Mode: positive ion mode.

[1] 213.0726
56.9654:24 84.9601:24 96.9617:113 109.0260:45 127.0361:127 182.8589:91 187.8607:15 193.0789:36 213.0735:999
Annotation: Tentative composition C8H14NaO5+. Observed at 2.2 min.

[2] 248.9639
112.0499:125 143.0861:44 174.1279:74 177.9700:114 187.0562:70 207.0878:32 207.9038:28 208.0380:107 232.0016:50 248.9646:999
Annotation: Not annotated. Observed at 3.0 min.

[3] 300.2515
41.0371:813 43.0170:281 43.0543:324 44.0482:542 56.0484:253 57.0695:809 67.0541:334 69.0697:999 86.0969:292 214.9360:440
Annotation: Ion C17H34NO3+, likely [M+H]+ of C17H33NO3; structure open. Observed at 3.8 min.
Peak formulas, by exact mass: m/z 43.0170 C2H3O+; m/z 43.0543 C3H7+; m/z 56.0484 C3H6N+; m/z 57.0695 C4H9+; m/z 67.0541 C5H7+; m/z 69.0697 C5H9+; m/z 86.0969 C5H12N+

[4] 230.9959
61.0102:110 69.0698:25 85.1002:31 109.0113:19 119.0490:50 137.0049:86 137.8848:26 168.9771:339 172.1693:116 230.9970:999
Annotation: Tentative composition C9H11OS3+. Observed at 4.3 min.
Peak formulas, by exact mass: m/z 61.0102 C2H5S+; m/z 69.0698 C5H9+; m/z 109.0113 C6H5S+; m/z 119.0490 C8H7O+; m/z 137.0049 C7H5OS+ (C2H6S2 lost); m/z 168.9771 C7H5OS2+ (C2H6S lost); m/z 230.9970 C9H11OS3+ precursor
Ranked candidates for C9H10OS3 [M+H]+: 0.16 3,3-bis(methylsulfanyl)-2-thiophen-2-ylprop-2-enal, CSC(SC)=C(C=O)c1cccs1; 0.06 1,4-dithian-2-yl(thiophen-3-yl)methanone, O=C(c1ccsc1)C1CSCCS1; 0.03 1,4-dithian-2-yl(thiophen-2-yl)methanone, O=C(c1cccs1)C1CSCCS1; 0.75 something else

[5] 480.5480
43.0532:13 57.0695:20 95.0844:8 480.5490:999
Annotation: Tentative composition C33H70N+. Observed at 8.1 min.
Peak formulas, by exact mass: m/z 43.0532 C3H7+; m/z 57.0695 C4H9+; m/z 480.5490 C33H70N+ precursor

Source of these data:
Sample origin: Phaeobacter piscinae
Instrument: 6540 Q-TOF LC/MS
Study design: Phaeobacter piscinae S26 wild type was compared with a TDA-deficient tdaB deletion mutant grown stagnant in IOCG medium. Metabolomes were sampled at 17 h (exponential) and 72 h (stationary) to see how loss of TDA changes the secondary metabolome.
Sample metadata: time: 72 h; genotype: wild type; genome: PRJNA266107; strain: S26
Project: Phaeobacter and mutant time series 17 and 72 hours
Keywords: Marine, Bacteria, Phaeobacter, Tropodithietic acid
